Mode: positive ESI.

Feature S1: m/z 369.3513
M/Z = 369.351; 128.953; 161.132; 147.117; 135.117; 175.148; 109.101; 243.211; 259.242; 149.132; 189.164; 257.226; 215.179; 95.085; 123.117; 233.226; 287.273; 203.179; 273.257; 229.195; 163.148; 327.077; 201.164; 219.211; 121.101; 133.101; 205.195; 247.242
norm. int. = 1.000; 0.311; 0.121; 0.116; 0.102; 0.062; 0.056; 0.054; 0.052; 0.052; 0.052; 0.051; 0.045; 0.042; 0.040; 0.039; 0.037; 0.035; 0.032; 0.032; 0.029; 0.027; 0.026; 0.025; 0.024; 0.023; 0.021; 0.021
ann = C27H45+ precursor; -; C12H17+; C11H15+; C10H15+; C13H19+; C8H13+; C18H27+; C19H31+; C11H17+; C14H21+; C19H29+; C16H23+; C7H11+; C9H15+; C17H29+; C21H35+; C15H23+; C20H33+; C17H25+; C12H19+; -; C15H21+; C16H27+; C9H13+; C10H13+; C15H25+; C18H31+
Annotation: Tentatively Cholesterol, CC(C)CCCC(C)C1CCC2C3CC=C4CC(O)CCC4(C)C3CCC12C (C27H46O, [M+H-H2O]+). Likely class: Steroids and steroid derivatives. (p = 0.60). Eluted at 467 s.
Ranked candidates for C27H46O [M+H-H2O]+: Cholesterol, CC(C)CCCC(C)C1CCC2C3CC=C4CC(O)CCC4(C)C3CCC12C (0.60) | not listed (0.40)

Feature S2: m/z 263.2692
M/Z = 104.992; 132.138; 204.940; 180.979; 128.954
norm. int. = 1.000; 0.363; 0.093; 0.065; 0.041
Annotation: Best ion formula, uncertain: C14H35N2O2+. A better scan would help confirm this. Some main peaks are unassigned, so the spectrum may be mixed. Eluted at 497 s.

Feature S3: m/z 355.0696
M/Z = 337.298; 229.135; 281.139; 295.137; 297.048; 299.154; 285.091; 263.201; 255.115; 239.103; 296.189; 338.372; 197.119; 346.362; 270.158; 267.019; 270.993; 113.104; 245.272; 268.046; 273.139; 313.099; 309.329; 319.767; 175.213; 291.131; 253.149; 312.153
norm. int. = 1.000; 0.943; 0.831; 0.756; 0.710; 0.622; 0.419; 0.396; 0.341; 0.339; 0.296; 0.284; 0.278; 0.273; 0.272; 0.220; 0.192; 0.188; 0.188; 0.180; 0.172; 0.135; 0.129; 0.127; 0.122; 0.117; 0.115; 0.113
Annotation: Reads as siloxane background ion. A better scan would help confirm this. (p = 0.93). Eluted at 534 s.

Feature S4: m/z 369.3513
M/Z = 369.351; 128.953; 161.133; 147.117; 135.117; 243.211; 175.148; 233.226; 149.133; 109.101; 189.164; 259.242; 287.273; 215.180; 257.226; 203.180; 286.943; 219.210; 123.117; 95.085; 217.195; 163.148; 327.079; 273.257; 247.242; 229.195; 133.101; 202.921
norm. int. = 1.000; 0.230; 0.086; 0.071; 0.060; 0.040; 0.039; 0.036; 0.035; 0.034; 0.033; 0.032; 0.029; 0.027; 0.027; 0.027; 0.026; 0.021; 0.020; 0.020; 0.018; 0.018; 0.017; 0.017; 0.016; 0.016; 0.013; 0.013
ann = C27H45+ precursor; -; C12H17+; C11H15+; C10H15+; C18H27+; C13H19+; C17H29+; C11H17+; C8H13+; C14H21+; C19H31+; C21H35+; C16H23+; C19H29+; C15H23+; -; C16H27+; C9H15+; C7H11+; C16H25+; C12H19+; -; C20H33+; C18H31+; C17H25+; C10H13+; -
Annotation: Tentatively Cholesterol, CC(C)CCCC(C)C1CCC2C3CC=C4CC(O)CCC4(C)C3CCC12C (C27H46O, [M+H-H2O]+). Likely class: Steroids and steroid derivatives. (p = 0.59). Eluted at 560 s.
Ranked candidates for C27H46O [M+H-H2O]+: Cholesterol, CC(C)CCCC(C)C1CCC2C3CC=C4CC(O)CCC4(C)C3CCC12C (0.59) | not listed (0.41)

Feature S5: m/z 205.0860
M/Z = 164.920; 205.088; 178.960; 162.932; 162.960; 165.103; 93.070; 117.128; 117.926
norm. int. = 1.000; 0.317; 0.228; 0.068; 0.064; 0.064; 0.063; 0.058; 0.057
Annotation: Reads as inorganic or metal-containing ion. (p = 0.80). Eluted at 535 s.

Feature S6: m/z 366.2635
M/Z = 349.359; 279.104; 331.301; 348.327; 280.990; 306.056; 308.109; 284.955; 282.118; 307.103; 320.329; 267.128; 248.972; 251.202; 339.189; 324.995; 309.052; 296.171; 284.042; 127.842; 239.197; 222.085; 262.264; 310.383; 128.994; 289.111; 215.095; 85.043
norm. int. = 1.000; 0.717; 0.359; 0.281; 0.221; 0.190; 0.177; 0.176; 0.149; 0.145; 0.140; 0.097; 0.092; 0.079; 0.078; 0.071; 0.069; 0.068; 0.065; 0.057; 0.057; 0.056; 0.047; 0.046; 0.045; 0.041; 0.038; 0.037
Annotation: Best ion formula, uncertain: C21H36NO4+. Some main peaks are unassigned, so the spectrum may be mixed. Eluted at 497 s.

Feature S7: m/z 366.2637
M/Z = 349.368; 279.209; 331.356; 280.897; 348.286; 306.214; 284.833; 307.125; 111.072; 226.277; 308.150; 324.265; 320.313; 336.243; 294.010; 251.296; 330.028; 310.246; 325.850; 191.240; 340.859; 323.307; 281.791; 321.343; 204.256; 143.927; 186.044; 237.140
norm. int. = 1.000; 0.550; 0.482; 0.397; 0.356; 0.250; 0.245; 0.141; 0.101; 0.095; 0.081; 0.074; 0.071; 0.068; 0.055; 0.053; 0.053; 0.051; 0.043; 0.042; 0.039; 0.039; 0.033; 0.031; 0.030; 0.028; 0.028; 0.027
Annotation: Best ion formula, uncertain: C21H36NO4+. Some main peaks are unassigned, so the spectrum may be mixed. Eluted at 463 s.

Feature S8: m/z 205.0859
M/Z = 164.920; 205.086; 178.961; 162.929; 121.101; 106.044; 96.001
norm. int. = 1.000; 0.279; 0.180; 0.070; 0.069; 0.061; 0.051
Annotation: Reads as inorganic or metal-containing ion. A better scan would help confirm this. (p = 0.78). Eluted at 558 s.

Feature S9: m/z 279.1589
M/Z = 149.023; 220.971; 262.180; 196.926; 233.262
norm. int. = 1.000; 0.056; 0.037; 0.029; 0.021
ann = C8H5O3+; -; -; -; -
Annotation: C16H23O4+; most likely C16H22O4 as [M+H]+. No structure assigned. (p = 0.96). Eluted at 517 s.
Ranked candidates for C16H22O4 [M+H]+: Dibutyl phthalate, CCCCOC(=O)c1ccccc1C(=O)OCCCC (0.30) | Diisobutyl phthalate, CC(C)COC(=O)c1ccccc1C(=O)OCC(C)C (0.11) | MEHP, CCCCC(CC)COC(=O)c1ccccc1C(=O)O (0.08) | Octyl hydrogen phthalate, CCCCCCCCOC(=O)c1ccccc1C(=O)O (0.05) | not listed (0.46)

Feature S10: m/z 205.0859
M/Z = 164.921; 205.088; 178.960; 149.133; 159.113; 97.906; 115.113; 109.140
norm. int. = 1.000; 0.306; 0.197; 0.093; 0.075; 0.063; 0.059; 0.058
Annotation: Reads as inorganic or metal-containing ion. A better scan would help confirm this. (p = 0.78). Eluted at 511 s.

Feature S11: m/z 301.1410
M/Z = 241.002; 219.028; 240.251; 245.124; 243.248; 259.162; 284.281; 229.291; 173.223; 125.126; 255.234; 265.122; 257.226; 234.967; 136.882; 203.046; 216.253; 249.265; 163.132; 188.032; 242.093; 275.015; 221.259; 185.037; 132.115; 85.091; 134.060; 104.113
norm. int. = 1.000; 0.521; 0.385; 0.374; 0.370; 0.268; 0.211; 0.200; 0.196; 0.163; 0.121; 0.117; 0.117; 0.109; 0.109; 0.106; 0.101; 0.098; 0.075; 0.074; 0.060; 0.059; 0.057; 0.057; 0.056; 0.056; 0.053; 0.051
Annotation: Ion formula C16H22NaO4+; adduct and structure open. Another ion of the same compound would help confirm this. Some main peaks are unassigned, so the spectrum may be mixed. Eluted at 478 s.

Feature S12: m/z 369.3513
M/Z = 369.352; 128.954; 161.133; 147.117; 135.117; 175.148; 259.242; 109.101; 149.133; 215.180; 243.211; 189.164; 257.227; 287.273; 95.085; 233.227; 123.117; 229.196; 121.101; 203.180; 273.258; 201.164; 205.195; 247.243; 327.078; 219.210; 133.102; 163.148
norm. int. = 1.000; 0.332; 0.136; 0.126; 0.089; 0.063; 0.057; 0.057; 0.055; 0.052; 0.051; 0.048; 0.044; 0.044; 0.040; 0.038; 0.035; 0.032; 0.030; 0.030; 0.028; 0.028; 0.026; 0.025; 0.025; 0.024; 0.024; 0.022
ann = C27H45+ precursor; -; C12H17+; C11H15+; C10H15+; C13H19+; C19H31+; C8H13+; C11H17+; C16H23+; C18H27+; C14H21+; C19H29+; C21H35+; C7H11+; C17H29+; C9H15+; C17H25+; C9H13+; C15H23+; C20H33+; C15H21+; C15H25+; C18H31+; -; C16H27+; C10H13+; C12H19+
Annotation: Tentatively Cholesterol, CC(C)CCCC(C)C1CCC2C3CC=C4CC(O)CCC4(C)C3CCC12C (C27H46O, [M+H-H2O]+). (p = 0.59). Eluted at 502 s.
Ranked candidates for C27H46O [M+H-H2O]+: Cholesterol, CC(C)CCCC(C)C1CCC2C3CC=C4CC(O)CCC4(C)C3CCC12C (0.59) | not listed (0.41)

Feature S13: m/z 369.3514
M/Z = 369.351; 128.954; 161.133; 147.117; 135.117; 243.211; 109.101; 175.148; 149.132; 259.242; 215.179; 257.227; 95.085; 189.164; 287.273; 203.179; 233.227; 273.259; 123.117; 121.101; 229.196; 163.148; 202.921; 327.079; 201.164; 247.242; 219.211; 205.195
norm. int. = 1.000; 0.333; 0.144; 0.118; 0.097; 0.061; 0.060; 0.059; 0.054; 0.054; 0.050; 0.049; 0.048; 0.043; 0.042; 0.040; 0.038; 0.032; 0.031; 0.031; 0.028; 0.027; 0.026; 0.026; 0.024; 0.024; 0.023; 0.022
ann = C27H45+ precursor; -; C12H17+; C11H15+; C10H15+; C18H27+; C8H13+; C13H19+; C11H17+; C19H31+; C16H23+; C19H29+; C7H11+; C14H21+; C21H35+; C15H23+; C17H29+; -; C9H15+; C9H13+; C17H25+; C12H19+; -; -; C15H21+; C18H31+; C16H27+; C15H25+
Annotation: Tentatively Cholesterol, CC(C)CCCC(C)C1CCC2C3CC=C4CC(O)CCC4(C)C3CCC12C (C27H46O, [M+H-H2O]+). (p = 0.60). Eluted at 538 s.
Ranked candidates for C27H46O [M+H-H2O]+: Cholesterol, CC(C)CCCC(C)C1CCC2C3CC=C4CC(O)CCC4(C)C3CCC12C (0.60) | not listed (0.40)

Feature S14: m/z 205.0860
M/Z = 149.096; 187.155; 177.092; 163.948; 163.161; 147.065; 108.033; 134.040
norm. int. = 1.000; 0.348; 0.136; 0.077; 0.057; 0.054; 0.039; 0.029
ann = C10H13O+; -; C11H13O2+; -; -; -; -; -
Annotation: Best ion formula, uncertain: C12H13O3+. A better scan would help confirm this. (p = 0.73). Eluted at 477 s.

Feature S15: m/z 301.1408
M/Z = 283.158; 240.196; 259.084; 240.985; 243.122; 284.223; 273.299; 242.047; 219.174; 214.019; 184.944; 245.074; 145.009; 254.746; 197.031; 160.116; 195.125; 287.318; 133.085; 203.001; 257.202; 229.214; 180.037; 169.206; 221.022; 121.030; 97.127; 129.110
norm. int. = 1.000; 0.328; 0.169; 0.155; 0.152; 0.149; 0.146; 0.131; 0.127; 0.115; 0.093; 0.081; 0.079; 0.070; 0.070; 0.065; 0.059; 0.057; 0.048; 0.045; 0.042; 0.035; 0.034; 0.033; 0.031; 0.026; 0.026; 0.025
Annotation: Best ion formula, uncertain: C16H22NaO4+. A better scan would help confirm this. Some main peaks are unassigned, so the spectrum may be mixed. Eluted at 514 s.

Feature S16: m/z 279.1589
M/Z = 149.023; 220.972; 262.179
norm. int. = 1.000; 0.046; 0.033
ann = C8H5O3+; -; -
Annotation: C16H23O4+; most likely C16H22O4 as [M+H]+. No structure assigned. Likely class: Benzene and substituted derivatives. A better scan would help confirm this. (p = 0.77). Eluted at 494 s.
Ranked candidates for C16H22O4 [M+H]+: Diisobutyl phthalate, CC(C)COC(=O)c1ccccc1C(=O)OCC(C)C (0.27) | Octyl hydrogen phthalate, CCCCCCCCOC(=O)c1ccccc1C(=O)O (0.05) | Dibutyl phthalate, CCCCOC(=O)c1ccccc1C(=O)OCCCC (0.05) | not listed (0.63)

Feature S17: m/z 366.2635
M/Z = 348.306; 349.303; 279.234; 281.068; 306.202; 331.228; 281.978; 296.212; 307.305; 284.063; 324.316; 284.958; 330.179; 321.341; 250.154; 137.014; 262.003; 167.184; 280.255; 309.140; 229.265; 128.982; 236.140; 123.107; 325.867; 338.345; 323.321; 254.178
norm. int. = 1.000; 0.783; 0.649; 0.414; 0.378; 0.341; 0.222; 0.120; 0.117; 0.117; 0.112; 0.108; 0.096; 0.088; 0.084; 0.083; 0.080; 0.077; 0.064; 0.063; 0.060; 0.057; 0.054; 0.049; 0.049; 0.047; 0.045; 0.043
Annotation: Best ion formula, uncertain: C21H36NO4+. Some main peaks are unassigned, so the spectrum may be mixed. Eluted at 550 s.

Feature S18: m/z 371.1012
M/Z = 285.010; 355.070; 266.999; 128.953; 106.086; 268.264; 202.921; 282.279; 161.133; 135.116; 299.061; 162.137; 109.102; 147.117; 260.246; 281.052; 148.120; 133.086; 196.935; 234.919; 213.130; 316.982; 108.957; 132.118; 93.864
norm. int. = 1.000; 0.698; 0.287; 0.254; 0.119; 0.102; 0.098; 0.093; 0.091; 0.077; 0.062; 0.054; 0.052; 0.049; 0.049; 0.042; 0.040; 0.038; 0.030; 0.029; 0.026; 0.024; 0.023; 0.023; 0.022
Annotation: Reads as siloxane background ion. (p = 0.95). Eluted at 527 s.

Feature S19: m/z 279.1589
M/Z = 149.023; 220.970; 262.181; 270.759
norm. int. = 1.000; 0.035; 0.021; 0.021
ann = C8H5O3+; -; -; -
Annotation: C16H23O4+; most likely C16H22O4 as [M+H]+. No structure assigned. Likely class: Benzene and substituted derivatives. A better scan would help confirm this. (p = 0.79). Eluted at 553 s.
Ranked candidates for C16H22O4 [M+H]+: Diisobutyl phthalate, CC(C)COC(=O)c1ccccc1C(=O)OCC(C)C (0.23) | Dibutyl phthalate, CCCCOC(=O)c1ccccc1C(=O)OCCCC (0.05) | Octyl hydrogen phthalate, CCCCCCCCOC(=O)c1ccccc1C(=O)O (0.05) | not listed (0.67)

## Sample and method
Acquired on: LTQ Velos ETD
Run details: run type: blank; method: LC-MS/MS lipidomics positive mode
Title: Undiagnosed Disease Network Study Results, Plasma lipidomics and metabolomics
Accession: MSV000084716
